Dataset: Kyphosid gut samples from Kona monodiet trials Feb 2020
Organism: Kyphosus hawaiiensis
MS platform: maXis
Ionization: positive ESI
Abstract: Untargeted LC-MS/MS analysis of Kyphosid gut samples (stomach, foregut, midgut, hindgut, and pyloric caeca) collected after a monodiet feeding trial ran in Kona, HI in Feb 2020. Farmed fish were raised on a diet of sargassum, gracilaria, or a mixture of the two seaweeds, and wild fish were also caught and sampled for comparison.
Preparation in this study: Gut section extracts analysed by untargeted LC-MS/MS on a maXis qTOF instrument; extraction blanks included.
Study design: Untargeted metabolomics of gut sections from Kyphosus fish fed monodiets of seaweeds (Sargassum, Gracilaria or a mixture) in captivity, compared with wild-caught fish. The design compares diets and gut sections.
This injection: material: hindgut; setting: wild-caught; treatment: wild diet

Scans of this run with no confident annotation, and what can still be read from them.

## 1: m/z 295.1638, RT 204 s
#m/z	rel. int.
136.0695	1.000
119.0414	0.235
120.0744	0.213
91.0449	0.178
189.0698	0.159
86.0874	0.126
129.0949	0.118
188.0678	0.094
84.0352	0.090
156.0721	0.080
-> Composition C15H23N2O4+; not identified further. A better scan would help confirm this. Much of the strong signal is not assigned to this ion.

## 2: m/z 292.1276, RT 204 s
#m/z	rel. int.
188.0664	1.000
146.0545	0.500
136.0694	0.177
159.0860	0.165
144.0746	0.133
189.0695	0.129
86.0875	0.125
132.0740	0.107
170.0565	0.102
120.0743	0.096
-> C14H18N3O4+; most likely C14H17N3O4 as [M+H]+. No structure assigned. Much of the strong signal is not assigned to this ion.

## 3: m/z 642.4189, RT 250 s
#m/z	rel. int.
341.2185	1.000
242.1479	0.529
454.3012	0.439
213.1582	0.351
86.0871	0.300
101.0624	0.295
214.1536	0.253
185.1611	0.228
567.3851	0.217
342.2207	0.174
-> Tentative composition C30H56N7O8+. Estimated probability 0.57.
Structure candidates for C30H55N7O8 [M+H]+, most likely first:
CC(C)CC(N)C(=O)NC(CC(C)C)C(=O)NC(CCC(N)=O)C(=O)NCC(=O)NC(CC(C)C)C(=O)NC(C(=O)O)C(C)C: 0.18
none of these: 0.82
Peaks:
567.3851 C28H51N6O6+ loss of C2H5NO2
454.3012 C22H40N5O5+
242.1479 C9H18N6O2+•

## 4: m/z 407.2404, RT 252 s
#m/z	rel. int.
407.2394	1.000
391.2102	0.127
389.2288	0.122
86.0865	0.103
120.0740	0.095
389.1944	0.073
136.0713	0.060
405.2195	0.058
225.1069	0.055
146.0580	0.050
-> Tentative composition C21H36NaO6+.

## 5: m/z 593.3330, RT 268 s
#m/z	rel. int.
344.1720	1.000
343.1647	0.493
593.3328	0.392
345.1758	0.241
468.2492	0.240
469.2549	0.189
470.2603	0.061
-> C33H45N4O6+; most likely C33H44N4O6 as [M+H]+. No structure assigned. Class: Tetrapyrroles and derivatives. Estimated probability 0.73.
Structure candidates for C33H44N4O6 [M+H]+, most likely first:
CCC1=C(C)C(Cc2[nH]c(C=C3N=C(CC4NC(=O)C(C)C4CC)C(C)=C3CCC(=O)O)c(CCC(=O)O)c2C)NC1=O (in silico): 0.16
none of these: 0.84
Peaks:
593.3328 precursor
469.2549 C26H35N3O5+•
468.2492 C26H34N3O5+
344.1720 C19H24N2O4+•
343.1647 C19H23N2O4+

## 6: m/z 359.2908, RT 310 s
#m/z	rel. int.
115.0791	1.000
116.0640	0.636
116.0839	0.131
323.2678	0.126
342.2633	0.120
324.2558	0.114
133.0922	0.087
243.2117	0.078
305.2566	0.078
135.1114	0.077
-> Tentative composition C19H39N2O4+. Much of the strong signal is not assigned to this ion.

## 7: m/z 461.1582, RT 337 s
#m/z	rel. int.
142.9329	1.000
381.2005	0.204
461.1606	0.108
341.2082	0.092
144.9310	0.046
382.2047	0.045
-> Tentative composition C18H26N6NaO5S+. Much of the strong signal is not assigned to this ion.

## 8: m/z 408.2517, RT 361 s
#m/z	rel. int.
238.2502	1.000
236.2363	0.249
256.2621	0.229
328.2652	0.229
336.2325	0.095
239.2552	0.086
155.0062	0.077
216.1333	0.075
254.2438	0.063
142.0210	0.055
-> Composition C19H39NO6P+; not identified further. A better scan would help confirm this.

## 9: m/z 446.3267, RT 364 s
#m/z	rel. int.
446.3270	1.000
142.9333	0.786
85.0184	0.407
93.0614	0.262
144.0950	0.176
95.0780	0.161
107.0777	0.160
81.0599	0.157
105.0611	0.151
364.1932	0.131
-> Tentative composition C27H44NO4+. Much of the strong signal is not assigned to this ion.

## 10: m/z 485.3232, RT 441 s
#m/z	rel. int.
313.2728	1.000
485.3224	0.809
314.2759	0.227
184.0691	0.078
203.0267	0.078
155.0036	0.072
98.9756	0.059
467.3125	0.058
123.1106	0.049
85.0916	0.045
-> Tentative composition C28H46NaO5+. This ion alone may not settle the call. Estimated probability 0.62.
Peaks:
485.3224 precursor
467.3125 C28H44NaO4+ loss of H2O
313.2728 C19H37O3+

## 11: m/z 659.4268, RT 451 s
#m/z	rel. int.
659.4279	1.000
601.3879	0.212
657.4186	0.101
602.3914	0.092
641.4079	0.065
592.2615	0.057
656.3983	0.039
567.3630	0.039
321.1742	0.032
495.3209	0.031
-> Tentative composition C40H60NaO6+. A better scan would help confirm this.

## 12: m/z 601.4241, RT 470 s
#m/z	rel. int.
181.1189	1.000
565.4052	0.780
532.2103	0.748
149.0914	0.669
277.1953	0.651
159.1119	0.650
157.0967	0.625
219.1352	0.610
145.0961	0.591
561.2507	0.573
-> Tentative composition C40H57O4+. A better scan would help confirm this. Much of the strong signal is not assigned to this ion.

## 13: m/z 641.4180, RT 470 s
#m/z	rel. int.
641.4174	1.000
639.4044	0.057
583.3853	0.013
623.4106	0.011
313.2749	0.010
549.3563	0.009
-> Ranked ion formulas (unconfirmed): C42H57O5+ (83% of fragment height). If C42H57O5+: fragments: 623.4106 C42H55O4+, 549.3563 C35H49O5+, 313.2749 C19H37O3+.

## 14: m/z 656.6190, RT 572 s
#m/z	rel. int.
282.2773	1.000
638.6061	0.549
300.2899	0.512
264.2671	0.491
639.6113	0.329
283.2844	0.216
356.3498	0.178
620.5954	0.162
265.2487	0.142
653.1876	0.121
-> Tentative composition C40H82NO5+. A better scan would help confirm this.

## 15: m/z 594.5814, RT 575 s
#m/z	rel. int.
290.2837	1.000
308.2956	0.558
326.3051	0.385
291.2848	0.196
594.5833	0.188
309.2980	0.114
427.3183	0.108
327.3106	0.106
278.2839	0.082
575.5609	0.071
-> Ranked ion formulas (unconfirmed): C38H76NO3+ (55% of fragment height). If right, neutral C38H75NO3, [M+H]+. If C38H76NO3+: assigned ions: 326.3051 C20H40NO2+, 308.2956 C20H38NO+, 290.2837 C20H36N+, 278.2839 C19H36N+.

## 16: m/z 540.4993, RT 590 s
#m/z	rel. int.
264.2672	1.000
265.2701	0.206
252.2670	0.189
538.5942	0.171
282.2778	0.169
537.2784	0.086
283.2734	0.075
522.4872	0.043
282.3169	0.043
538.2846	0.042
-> Ranked ion formulas (unconfirmed): C33H66NO4+ (35% of fragment height). If right, neutral C33H65NO4, [M+H]+. If C33H66NO4+: assigned ions: 522.4872 C33H64NO3+, 282.3169 C19H40N+, 282.2778 C18H36NO+, 264.2672 C18H34N+.

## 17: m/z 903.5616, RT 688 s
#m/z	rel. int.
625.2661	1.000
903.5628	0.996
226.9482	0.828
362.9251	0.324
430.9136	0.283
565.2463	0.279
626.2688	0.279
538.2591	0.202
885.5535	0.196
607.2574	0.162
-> Tentative composition C55H75N4O7+. Estimated probability 0.53.
Structure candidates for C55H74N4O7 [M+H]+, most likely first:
C=Cc1c(C)c2cc3nc(c4c5nc(cc6[nH]c(cc1[nH]2)c(C)c6CC)C(C)=C5C(=O)OC4(O)C(=O)OC)C(CCC(=O)OCC=C(C)CCCC(C)CCCC(C)CCCC(C)C)C3C: 0.24
CCC1=C(C)C2=NC1=CC1=C(C)C3=C(O)C(O)(C(=O)OC)C(=C4NC(=CC5=NC(=C2)C(C(C)=O)=C5C)C(C)C4CCC(=O)OCC=C(C)CCCC(C)CCCC(C)CCCC(C)C)C3=N1: 0.13
C=Cc1c(C)c2cc3nc(c4c5nc(cc6[nH]c(cc1[nH]2)c(C)c6CC)C(C)=C5C1(O)OOC41C(=O)OC)C(CCC(=O)OCC=C(C)CCCC(C)CCCC(C)CCCC(C)C)C3C: 0.04
none of these: 0.59
Peaks:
903.5628 precursor
885.5535 C55H73N4O6+ loss of H2O
625.2661 C35H37N4O7+
607.2574 C35H35N4O6+
565.2463 C33H33N4O5+
538.2591 C34H36NO5+
